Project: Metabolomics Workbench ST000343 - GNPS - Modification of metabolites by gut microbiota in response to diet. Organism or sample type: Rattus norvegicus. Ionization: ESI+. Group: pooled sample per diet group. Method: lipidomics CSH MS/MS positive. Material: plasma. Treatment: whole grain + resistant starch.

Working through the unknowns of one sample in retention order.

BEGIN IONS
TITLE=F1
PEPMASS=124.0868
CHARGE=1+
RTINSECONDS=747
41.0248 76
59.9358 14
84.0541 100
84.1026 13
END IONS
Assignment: Best ion formula, uncertain: C6H10N3+. This scan alone may not settle the call. Much of the strong signal is not assigned to this ion.

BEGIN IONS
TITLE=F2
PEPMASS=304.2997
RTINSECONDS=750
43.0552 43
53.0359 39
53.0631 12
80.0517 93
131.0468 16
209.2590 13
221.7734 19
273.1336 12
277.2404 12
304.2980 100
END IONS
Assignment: Ion formula C21H38N+; adduct and structure open. Much of the strong signal is not assigned to this ion.

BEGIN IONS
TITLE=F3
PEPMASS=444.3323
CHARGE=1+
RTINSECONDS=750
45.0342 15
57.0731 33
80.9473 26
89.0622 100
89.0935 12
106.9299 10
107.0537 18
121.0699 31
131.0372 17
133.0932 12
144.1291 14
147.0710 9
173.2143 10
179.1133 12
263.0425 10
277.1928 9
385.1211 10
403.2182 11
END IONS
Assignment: Best ion formula, uncertain: C24H46NO6+. Much of the strong signal is not assigned to this ion.

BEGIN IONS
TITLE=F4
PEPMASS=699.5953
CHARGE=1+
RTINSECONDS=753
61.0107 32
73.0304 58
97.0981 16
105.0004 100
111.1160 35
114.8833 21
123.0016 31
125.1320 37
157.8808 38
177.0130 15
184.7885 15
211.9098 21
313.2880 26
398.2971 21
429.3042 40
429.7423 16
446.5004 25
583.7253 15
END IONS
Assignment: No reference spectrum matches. No formula scored well.

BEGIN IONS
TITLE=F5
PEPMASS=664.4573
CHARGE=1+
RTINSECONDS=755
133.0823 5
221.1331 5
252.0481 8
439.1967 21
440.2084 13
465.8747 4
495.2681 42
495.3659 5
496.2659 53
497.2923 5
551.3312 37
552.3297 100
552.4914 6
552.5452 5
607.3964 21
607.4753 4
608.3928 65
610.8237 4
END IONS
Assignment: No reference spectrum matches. Tentative formulas, best first: C34H67NO9P+ (65% of fragment height). Losses from the precursor: C4H8 to 608.3928.

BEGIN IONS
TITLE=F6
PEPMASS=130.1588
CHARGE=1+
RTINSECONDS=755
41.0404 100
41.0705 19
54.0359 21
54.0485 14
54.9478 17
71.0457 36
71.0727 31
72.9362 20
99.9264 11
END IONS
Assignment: Best ion formula, uncertain: C8H20N+. This scan alone may not settle the call. Much of the strong signal is not assigned to this ion.

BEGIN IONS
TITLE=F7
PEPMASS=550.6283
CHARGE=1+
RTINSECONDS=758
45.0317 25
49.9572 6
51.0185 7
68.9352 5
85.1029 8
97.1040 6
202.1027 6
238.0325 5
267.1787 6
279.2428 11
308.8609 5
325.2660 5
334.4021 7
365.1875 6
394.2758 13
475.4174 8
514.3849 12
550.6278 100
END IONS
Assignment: Best ion formula, uncertain: C38H80N+. This scan alone may not settle the call.

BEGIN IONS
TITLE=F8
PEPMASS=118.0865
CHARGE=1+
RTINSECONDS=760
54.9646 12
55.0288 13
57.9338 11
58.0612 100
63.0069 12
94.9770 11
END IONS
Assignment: Best ion formula, uncertain: C5H12NO2+. Much of the strong signal is not assigned to this ion.

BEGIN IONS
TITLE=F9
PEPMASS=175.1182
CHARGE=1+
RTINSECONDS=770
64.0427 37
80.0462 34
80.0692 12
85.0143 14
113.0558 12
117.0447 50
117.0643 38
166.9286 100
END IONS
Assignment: Best ion formula, uncertain: C6H15N4O2+. This scan alone may not settle the call. Much of the strong signal is not assigned to this ion.

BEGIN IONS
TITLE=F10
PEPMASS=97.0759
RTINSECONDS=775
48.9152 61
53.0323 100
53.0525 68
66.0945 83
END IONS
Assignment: Best ion formula, uncertain: C5H9N2+. Much of the strong signal is not assigned to this ion.

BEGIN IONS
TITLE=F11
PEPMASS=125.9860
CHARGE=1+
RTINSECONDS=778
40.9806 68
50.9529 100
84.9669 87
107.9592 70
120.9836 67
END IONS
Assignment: Likely inorganic or metal-containing ion.

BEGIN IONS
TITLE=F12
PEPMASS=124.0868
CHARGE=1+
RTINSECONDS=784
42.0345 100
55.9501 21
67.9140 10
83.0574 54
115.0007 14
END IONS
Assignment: Ion formula C6H10N3+; adduct and structure open. This scan alone may not settle the call.
Assigned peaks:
- 42.0345: C2H4N+ (C4H6N2 lost)

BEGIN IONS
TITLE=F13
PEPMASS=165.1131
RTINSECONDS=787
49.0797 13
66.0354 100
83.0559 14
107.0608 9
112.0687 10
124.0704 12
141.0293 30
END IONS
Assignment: Best ion formula, uncertain: C8H13N4+. This scan alone may not settle the call. Much of the strong signal is not assigned to this ion.

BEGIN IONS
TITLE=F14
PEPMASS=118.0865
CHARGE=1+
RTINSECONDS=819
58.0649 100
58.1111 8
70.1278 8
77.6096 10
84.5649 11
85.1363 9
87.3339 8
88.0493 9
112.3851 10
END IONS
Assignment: Ion formula C5H12NO2+; adduct and structure open. This scan alone may not settle the call.
Assigned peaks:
- 58.0649: C3H8N+ (C2H4O2 lost)

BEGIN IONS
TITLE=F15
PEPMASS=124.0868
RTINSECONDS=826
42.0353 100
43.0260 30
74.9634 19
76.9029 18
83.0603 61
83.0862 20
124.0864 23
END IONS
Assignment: Best ion formula, uncertain: C6H10N3+. Much of the strong signal is not assigned to this ion.
